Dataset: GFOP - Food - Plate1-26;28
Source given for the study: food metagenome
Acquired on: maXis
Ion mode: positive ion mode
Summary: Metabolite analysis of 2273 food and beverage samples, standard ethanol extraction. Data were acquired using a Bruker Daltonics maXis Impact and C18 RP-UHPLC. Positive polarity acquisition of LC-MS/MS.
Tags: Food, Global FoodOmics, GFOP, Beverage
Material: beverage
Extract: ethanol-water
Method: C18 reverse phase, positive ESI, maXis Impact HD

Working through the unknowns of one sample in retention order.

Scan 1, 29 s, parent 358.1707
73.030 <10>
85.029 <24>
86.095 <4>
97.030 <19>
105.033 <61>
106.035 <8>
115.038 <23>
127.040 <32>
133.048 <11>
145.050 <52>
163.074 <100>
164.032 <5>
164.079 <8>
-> Low-mass fragments fit 127.040 C6H7O3+, 85.029 C4H5O2+.

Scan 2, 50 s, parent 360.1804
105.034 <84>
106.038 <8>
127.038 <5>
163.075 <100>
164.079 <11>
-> Fragments: 163.075 C10H11O2+, 105.034 C7H5O+. Tentatively Di(propylene glycol) dibenzoate, CC(COCC(C)OC(=O)c1ccccc1)OC(=O)c1ccccc1 (C20H22O5, [M+NH4]+). Class: Benzene and substituted derivatives. Confidence 0.63.
Structure candidates for C20H22O5 [M+NH4]+, most likely first: Di(propylene glycol) dibenzoate, CC(COCC(C)OC(=O)c1ccccc1)OC(=O)c1ccccc1, p=0.63; 2-(2-benzoyloxypropoxy)propyl benzoate, CC(COC(=O)c1ccccc1)OCC(C)OC(=O)c1ccccc1, p=0.14; 2-(1-benzoyloxypropan-2-yloxy)propyl benzoate, CC(COC(=O)c1ccccc1)OC(C)COC(=O)c1ccccc1, p=0.06; 3-(3-benzoyloxypropoxy)propyl benzoate, O=C(OCCCOCCCOC(=O)c1ccccc1)c1ccccc1, p=0.04; other, p=0.13

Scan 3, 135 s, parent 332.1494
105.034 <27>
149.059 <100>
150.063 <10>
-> [M+NH4]+ of C18H18O5; probably Diethylene glycol dibenzoate, O=C(OCCOCCOC(=O)c1ccccc1)c1ccccc1 or a near isomer. Class: Benzene and substituted derivatives. Confidence 0.89.
Structure candidates for C18H18O5 [M+NH4]+, most likely first: Diethylene glycol dibenzoate, O=C(OCCOCCOC(=O)c1ccccc1)c1ccccc1, p=0.49; other, p=0.51

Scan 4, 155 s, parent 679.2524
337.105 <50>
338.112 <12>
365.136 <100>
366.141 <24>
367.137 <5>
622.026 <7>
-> Ranked ion formulas (unconfirmed): C40H39O10+ 0.13.

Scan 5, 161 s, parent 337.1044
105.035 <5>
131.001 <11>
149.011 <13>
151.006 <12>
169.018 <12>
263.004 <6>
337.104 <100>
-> Ion formula C18H18NaO5+; adduct and structure open. Another ion of the same compound would help confirm this.

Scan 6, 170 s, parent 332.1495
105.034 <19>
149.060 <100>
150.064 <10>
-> Main product ions: 149.060 C9H9O2+, 105.034 C7H5O+. [M+NH4]+ of C18H18O5; probably Diethylene glycol dibenzoate, O=C(OCCOCCOC(=O)c1ccccc1)c1ccccc1 or a near isomer. Confidence 0.89.
Structure candidates for C18H18O5 [M+NH4]+, most likely first: Diethylene glycol dibenzoate, O=C(OCCOCCOC(=O)c1ccccc1)c1ccccc1, p=0.49; other, p=0.51

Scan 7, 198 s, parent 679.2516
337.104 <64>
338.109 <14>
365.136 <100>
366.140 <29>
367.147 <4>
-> Ranked ion formulas (unconfirmed): C33H44O13P+ 0.18.

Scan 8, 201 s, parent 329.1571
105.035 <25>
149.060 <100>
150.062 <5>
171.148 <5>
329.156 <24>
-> No annotation.

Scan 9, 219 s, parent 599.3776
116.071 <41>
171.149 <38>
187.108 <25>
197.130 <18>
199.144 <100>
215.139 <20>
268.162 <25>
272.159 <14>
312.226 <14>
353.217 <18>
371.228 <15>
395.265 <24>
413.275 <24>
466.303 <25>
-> Low-mass fragments fit 116.071 C5H10NO2+.

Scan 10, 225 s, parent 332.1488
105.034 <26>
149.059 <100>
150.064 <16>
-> Assigned ions: 149.059 C9H9O2+, 105.034 C7H5O+. [M+NH4]+ of C18H18O5; probably Diethylene glycol dibenzoate, O=C(OCCOCCOC(=O)c1ccccc1)c1ccccc1 or a near isomer. Class: Benzene and substituted derivatives. Confidence 0.89.
Structure candidates for C18H18O5 [M+NH4]+, most likely first: Diethylene glycol dibenzoate, O=C(OCCOCCOC(=O)c1ccccc1)c1ccccc1, p=0.49; other, p=0.51

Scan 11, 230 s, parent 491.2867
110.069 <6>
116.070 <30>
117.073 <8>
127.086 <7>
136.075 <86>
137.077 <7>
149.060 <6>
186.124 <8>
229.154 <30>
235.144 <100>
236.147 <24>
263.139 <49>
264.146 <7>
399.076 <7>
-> Low-mass fragments fit 116.070 C5H10NO2+.

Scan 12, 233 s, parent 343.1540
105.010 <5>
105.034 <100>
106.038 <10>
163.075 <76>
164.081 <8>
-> Fragment formulas: 163.075 C10H11O2+, 105.034 C7H5O+. Tentatively Di(propylene glycol) dibenzoate, CC(COCC(C)OC(=O)c1ccccc1)OC(=O)c1ccccc1 (C20H22O5, [M+H]+). Class: Benzene and substituted derivatives. Confidence 0.51.
Structure candidates for C20H22O5 [M+H]+, most likely first: Di(propylene glycol) dibenzoate, CC(COCC(C)OC(=O)c1ccccc1)OC(=O)c1ccccc1, p=0.51; 2-(2-benzoyloxypropoxy)propyl benzoate, CC(COC(=O)c1ccccc1)OCC(C)OC(=O)c1ccccc1, p=0.11; 3-(3-benzoyloxypropoxy)propyl benzoate, O=C(OCCCOCCCOC(=O)c1ccccc1)c1ccccc1, p=0.07; 2-(1-benzoyloxypropan-2-yloxy)propyl benzoate, CC(COC(=O)c1ccccc1)OC(C)COC(=O)c1ccccc1, p=0.06; other, p=0.25

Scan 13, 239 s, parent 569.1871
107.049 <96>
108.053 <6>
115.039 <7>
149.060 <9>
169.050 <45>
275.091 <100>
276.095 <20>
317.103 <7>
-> Assigned ions: 275.091 C15H15O5+, 107.049 C7H7O+. Likely formula C26H32O14 ([M+H]+, ion C26H33O14+). Class: Flavonoids. Confidence 0.99.
Structure candidates for C26H32O14 [M+H]+, most likely first: O=C(CCc1ccc(O)cc1)c1c(O)cc(O)cc1OC1OC(COC2OCC(O)C(O)C2O)C(O)C(O)C1O, p=0.30; Phloretin xylosyl-galactoside, O=C(CCc1ccc(O)cc1)c1c(O)cc(O)cc1OC1OC(CO)C(O)C(O)C1OC1OC(CO)C(O)C1O, p=0.04; other, p=0.66

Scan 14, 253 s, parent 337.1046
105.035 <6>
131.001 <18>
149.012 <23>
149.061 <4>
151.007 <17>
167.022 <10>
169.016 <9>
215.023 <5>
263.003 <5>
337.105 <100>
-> Ion formula C18H18NaO5+; adduct and structure open. Another ion of the same compound would help confirm this.

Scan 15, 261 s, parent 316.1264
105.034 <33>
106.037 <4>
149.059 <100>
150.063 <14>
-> Likely Diethylene glycol dibenzoate, O=C(OCCOCCOC(=O)c1ccccc1)c1ccccc1 (C18H18O5, [M+H]+). What was isolated is the M+1 isotope of that ion. Confidence 0.79.

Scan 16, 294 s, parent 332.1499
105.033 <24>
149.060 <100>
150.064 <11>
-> Fragment formulas: 149.060 C9H9O2+, 105.033 C7H5O+. Tentatively Diethylene glycol dibenzoate, O=C(OCCOCCOC(=O)c1ccccc1)c1ccccc1 (C18H18O5, [M+NH4]+). Class: Benzene and substituted derivatives. Confidence 0.51.
Structure candidates for C18H18O5 [M+NH4]+, most likely first: Diethylene glycol dibenzoate, O=C(OCCOCCOC(=O)c1ccccc1)c1ccccc1, p=0.51; other, p=0.49

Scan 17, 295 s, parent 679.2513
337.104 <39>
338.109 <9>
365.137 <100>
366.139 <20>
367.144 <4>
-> Ranked ion formulas (unconfirmed): C33H44O13P+ 0.17.

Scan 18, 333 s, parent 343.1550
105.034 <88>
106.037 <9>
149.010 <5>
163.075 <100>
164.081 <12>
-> Fragment formulas: 163.075 C10H11O2+, 105.034 C7H5O+. [M+H]+ of C20H22O5; probably Di(propylene glycol) dibenzoate, CC(COCC(C)OC(=O)c1ccccc1)OC(=O)c1ccccc1 or a near isomer. Confidence 0.84.
Structure candidates for C20H22O5 [M+H]+, most likely first: Di(propylene glycol) dibenzoate, CC(COCC(C)OC(=O)c1ccccc1)OC(=O)c1ccccc1, p=0.31; 2-(2-benzoyloxypropoxy)propyl benzoate, CC(COC(=O)c1ccccc1)OCC(C)OC(=O)c1ccccc1, p=0.11; 3-(3-benzoyloxypropoxy)propyl benzoate, O=C(OCCCOCCCOC(=O)c1ccccc1)c1ccccc1, p=0.10; 2-(1-benzoyloxypropan-2-yloxy)propyl benzoate, CC(COC(=O)c1ccccc1)OC(C)COC(=O)c1ccccc1, p=0.09; other, p=0.39

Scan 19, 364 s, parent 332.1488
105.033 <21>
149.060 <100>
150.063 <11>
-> Assigned ions: 149.060 C9H9O2+, 105.033 C7H5O+. Tentatively Diethylene glycol dibenzoate, O=C(OCCOCCOC(=O)c1ccccc1)c1ccccc1 (C18H18O5, [M+NH4]+). Class: Benzene and substituted derivatives. Confidence 0.51.
Structure candidates for C18H18O5 [M+NH4]+, most likely first: Diethylene glycol dibenzoate, O=C(OCCOCCOC(=O)c1ccccc1)c1ccccc1, p=0.51; other, p=0.49

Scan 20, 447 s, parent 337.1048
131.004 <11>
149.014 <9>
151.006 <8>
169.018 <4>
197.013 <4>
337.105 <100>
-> Best ion formula, uncertain: C18H18NaO5+. Another ion of the same compound would help confirm this.

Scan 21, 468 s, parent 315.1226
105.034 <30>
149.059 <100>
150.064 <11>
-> Fragments: 149.059 C9H9O2+, 105.034 C7H5O+. [M+H]+ of C18H18O5; probably Diethylene glycol dibenzoate, O=C(OCCOCCOC(=O)c1ccccc1)c1ccccc1 or a near isomer. Confidence 0.89.
Structure candidates for C18H18O5 [M+H]+, most likely first: Diethylene glycol dibenzoate, O=C(OCCOCCOC(=O)c1ccccc1)c1ccccc1, p=0.42; other, p=0.58

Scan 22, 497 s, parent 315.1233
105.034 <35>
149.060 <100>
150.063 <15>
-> Assigned ions: 149.060 C9H9O2+, 105.034 C7H5O+. [M+H]+ of C18H18O5; probably Diethylene glycol dibenzoate, O=C(OCCOCCOC(=O)c1ccccc1)c1ccccc1 or a near isomer. Confidence 0.89.
Structure candidates for C18H18O5 [M+H]+, most likely first: Diethylene glycol dibenzoate, O=C(OCCOCCOC(=O)c1ccccc1)c1ccccc1, p=0.42; other, p=0.58

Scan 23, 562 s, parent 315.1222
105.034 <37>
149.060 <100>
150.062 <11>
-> Main product ions: 149.060 C9H9O2+, 105.034 C7H5O+. [M+H]+ of C18H18O5; probably Diethylene glycol dibenzoate, O=C(OCCOCCOC(=O)c1ccccc1)c1ccccc1 or a near isomer. Confidence 0.89.
Structure candidates for C18H18O5 [M+H]+, most likely first: Diethylene glycol dibenzoate, O=C(OCCOCCOC(=O)c1ccccc1)c1ccccc1, p=0.42; other, p=0.58

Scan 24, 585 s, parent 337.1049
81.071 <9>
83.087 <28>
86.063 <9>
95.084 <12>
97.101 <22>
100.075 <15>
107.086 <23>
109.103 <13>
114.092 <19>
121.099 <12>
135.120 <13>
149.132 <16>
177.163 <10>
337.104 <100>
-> Low-mass fragments fit 114.092 C6H12NO+, 107.086 C8H11+, 97.101 C7H13+.

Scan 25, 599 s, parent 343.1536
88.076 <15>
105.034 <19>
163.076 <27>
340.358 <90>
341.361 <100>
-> Ion formula C20H23O5+; adduct and structure open. Some main peaks are unassigned, so the spectrum may be mixed.

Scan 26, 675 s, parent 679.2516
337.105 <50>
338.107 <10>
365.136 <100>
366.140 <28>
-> Ranked ion formulas (unconfirmed): C33H44O13P+ 0.18.

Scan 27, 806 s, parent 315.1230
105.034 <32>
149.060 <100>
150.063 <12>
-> [M+H]+ of C18H18O5; probably Diethylene glycol dibenzoate, O=C(OCCOCCOC(=O)c1ccccc1)c1ccccc1 or a near isomer. Confidence 0.89.
Structure candidates for C18H18O5 [M+H]+, most likely first: Diethylene glycol dibenzoate, O=C(OCCOCCOC(=O)c1ccccc1)c1ccccc1, p=0.42; other, p=0.58

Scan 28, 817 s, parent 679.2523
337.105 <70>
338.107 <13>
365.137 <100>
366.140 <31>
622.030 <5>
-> Ranked ion formulas (unconfirmed): C40H39O10+ 0.13.

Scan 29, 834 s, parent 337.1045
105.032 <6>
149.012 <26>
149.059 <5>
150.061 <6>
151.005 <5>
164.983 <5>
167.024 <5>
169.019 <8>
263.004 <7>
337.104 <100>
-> Best ion formula, uncertain: C18H18NaO5+. Another ion of the same compound would help confirm this.
